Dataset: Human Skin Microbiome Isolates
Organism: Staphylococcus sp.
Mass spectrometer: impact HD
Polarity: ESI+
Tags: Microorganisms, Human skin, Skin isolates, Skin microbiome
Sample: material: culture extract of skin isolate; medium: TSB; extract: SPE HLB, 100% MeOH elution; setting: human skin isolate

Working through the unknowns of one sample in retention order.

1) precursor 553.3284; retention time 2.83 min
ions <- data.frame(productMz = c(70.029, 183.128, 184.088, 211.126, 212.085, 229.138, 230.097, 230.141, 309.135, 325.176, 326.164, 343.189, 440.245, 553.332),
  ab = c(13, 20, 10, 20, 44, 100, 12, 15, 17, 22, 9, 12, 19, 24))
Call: By mass alone: 70.029 C3H4NO+. No confident formula. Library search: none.

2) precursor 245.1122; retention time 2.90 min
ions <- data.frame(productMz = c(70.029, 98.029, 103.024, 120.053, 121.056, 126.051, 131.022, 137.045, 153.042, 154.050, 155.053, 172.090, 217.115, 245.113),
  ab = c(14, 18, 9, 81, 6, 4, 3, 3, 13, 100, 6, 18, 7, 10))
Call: By mass alone: 154.050 C7H8NO3+, 70.029 C3H4NO+. No confident formula. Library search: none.

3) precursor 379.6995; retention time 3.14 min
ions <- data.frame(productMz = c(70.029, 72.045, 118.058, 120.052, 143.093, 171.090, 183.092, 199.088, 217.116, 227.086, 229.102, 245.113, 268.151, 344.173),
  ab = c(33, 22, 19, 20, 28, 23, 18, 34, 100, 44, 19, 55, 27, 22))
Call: By mass alone: 143.093 C5H11N4O+, 70.029 C3H4NO+. No confident formula. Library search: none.

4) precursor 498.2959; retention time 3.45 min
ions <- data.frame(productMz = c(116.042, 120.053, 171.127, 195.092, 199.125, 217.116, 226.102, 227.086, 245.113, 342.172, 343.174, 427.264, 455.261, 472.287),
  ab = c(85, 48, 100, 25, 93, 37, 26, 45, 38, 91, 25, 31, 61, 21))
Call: No confident formula. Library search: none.

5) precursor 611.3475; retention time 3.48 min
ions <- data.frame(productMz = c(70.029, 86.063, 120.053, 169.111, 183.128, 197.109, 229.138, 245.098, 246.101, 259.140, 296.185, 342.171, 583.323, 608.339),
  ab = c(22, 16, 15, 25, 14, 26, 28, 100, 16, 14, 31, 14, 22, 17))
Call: By mass alone: 70.029 C3H4NO+. No confident formula. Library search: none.

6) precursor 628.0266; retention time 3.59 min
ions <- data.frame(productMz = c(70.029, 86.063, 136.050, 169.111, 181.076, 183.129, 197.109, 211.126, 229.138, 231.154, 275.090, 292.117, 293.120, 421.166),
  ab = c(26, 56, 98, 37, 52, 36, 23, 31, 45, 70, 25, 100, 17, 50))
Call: By mass alone: 70.029 C3H4NO+. No confident formula. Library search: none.

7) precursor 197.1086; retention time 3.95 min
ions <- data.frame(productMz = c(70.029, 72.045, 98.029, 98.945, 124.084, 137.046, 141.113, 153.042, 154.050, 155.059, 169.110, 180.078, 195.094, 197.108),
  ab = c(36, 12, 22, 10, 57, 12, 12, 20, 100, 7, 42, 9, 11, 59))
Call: No confident formula. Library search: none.

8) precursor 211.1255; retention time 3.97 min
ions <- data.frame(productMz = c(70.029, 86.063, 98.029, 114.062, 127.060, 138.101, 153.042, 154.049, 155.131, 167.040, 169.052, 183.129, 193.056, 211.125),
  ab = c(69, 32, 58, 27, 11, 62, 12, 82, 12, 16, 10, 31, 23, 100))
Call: Neutral losses: CO to 183.129. No confident formula. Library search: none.

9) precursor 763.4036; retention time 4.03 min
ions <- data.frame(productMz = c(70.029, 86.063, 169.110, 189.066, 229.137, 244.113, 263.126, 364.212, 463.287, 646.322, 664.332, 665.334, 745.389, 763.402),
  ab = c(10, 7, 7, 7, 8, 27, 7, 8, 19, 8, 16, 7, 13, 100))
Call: By mass alone: 70.029 C3H4NO+. No confident formula. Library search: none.

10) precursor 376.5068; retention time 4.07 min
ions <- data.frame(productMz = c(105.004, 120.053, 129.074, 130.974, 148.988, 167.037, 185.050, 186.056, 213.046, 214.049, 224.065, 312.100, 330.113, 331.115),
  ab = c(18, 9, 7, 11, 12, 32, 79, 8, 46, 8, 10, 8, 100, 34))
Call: Likely inorganic or metal-containing ion. A better scan would help confirm this. (p = 0.73)

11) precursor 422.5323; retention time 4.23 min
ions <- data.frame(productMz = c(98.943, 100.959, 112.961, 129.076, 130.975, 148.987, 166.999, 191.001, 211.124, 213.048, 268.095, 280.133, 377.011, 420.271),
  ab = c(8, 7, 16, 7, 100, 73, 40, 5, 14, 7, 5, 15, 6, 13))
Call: Likely inorganic or metal-containing ion. (p = 0.80)

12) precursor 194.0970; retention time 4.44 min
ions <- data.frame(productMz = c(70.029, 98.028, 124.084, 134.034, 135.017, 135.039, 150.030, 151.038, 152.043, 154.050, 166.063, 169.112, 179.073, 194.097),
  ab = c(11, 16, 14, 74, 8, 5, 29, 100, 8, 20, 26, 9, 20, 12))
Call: No confident formula. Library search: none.

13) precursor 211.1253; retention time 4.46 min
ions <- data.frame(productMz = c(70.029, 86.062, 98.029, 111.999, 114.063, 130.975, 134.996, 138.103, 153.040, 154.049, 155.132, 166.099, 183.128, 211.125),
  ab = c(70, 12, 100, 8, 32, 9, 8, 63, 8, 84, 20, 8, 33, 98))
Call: No confident formula. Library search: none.

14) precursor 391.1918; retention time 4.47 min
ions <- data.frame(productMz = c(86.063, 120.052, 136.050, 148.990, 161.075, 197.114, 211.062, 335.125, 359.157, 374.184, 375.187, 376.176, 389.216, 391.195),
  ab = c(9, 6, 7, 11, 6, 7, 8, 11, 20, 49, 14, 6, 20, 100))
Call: By mass alone: 136.050 C6H6N3O+. No confident formula. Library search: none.

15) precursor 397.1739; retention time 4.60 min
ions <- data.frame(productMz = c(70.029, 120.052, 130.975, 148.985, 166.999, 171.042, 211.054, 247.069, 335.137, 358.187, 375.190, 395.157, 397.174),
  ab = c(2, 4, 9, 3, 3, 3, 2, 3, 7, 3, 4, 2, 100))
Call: Tentative composition C20H26N2NaO5+. A better scan would help confirm this. (p = 0.75).
Annotated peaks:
70.029 C3H4NO+
171.042 C9H8NaO2+
247.069 C10H12N2NaO4+
335.137 C18H20N2NaO3+ loss of C2H6O2
397.174 C20H26N2NaO5+ precursor

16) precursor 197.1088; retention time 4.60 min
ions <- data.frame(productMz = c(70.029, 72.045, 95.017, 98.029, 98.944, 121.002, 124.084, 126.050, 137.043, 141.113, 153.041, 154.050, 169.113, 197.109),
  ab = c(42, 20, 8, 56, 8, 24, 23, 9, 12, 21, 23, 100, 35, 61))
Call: Neutral losses: CO to 169.113. No confident formula. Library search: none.

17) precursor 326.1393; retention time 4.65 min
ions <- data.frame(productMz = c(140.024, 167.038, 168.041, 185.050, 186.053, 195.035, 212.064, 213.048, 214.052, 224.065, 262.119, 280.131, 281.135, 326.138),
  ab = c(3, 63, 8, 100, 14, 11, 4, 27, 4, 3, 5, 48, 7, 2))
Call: Tentative composition C19H20NO4+. Some main peaks are unassigned, so the spectrum may be mixed.

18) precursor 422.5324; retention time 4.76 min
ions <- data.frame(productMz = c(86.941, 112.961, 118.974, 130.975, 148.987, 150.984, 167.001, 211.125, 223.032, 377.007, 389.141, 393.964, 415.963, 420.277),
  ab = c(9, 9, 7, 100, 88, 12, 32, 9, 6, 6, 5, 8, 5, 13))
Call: Likely inorganic or metal-containing ion. (p = 0.80)

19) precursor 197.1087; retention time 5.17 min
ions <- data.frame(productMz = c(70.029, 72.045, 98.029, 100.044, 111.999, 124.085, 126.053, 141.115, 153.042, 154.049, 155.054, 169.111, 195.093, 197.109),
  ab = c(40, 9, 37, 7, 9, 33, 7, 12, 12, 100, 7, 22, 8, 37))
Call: No confident formula. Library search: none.

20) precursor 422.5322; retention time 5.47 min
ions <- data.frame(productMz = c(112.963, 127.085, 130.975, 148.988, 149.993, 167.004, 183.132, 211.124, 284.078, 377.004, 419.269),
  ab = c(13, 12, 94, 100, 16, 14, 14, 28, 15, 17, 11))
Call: Likely inorganic or metal-containing ion. (p = 0.80)

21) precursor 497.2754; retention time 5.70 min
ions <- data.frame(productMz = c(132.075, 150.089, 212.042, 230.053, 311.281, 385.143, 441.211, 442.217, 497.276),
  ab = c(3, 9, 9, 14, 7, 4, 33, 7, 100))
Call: Tentative composition C26H34N8NaO+. A better scan would help confirm this. (p = 0.78).
Annotated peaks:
150.089 C7H13NNaO+
212.042 C7H5N6NaO+•
441.211 C22H26N8NaO+ loss of C4H8
497.276 C26H34N8NaO+ precursor

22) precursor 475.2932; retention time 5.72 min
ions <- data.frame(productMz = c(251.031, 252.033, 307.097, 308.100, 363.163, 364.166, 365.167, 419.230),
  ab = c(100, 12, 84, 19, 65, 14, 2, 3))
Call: Tentative composition C26H35N8O+. Another ion of the same compound would help confirm this. Some main peaks are unassigned, so the spectrum may be mixed.

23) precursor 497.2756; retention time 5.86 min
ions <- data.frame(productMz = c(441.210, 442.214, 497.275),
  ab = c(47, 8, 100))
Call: Tentative composition C27H37N4O5+. A better scan would help confirm this.

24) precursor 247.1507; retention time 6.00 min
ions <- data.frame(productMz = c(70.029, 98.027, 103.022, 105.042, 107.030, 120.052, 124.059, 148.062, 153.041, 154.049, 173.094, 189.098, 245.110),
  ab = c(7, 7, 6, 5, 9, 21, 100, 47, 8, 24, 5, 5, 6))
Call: No confident formula. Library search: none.

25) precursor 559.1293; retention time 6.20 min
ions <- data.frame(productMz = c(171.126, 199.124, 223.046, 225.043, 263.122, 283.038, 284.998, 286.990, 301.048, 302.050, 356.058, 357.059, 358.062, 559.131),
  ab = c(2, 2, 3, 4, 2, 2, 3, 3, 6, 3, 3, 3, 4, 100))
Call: Tentative composition C26H25ClN6NaO3S+. A better scan would help confirm this. (p = 0.69).
Ranked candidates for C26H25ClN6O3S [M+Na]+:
N#CCCN(C1CCCC1)S(=O)(=O)c1ccc(Nc2ncc3c(n2)-c2ccc(Cl)cc2NC(=O)C3)cc1 (0.08)
[C-]#[N+]CCN(C1CCCC1)S(=O)(=O)c1ccc(Nc2ncc3c(n2)-c2ccc(Cl)cc2NC(=O)C3)cc1 (0.03)
other (0.89)
Annotated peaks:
223.046 C6H9ClN6Na+
357.059 C22H13O3S+
559.131 C26H25ClN6NaO3S+ precursor

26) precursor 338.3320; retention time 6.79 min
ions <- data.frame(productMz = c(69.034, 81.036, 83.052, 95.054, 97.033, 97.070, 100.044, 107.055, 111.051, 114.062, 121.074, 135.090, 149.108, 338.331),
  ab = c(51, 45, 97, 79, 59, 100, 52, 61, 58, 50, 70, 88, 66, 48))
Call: By mass alone: 69.034 C4H5O+. No confident formula. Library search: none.

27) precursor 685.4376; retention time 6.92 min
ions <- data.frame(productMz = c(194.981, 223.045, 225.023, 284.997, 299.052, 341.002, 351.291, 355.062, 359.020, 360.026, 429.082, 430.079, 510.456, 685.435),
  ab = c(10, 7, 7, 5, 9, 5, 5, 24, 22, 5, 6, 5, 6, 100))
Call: Tentative composition C42H63NaO4P+. Another ion of the same compound would help confirm this.

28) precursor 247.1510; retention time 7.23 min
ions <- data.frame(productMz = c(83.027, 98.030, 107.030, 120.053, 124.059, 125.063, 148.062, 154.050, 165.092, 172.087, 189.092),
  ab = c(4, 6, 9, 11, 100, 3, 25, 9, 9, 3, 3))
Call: No confident formula. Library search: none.

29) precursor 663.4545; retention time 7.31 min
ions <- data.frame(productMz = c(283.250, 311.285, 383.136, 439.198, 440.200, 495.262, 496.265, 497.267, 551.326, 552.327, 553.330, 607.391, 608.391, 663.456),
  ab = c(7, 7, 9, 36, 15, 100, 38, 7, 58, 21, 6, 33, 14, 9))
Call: The ion is C42H64O4P+. A better scan would help confirm this.
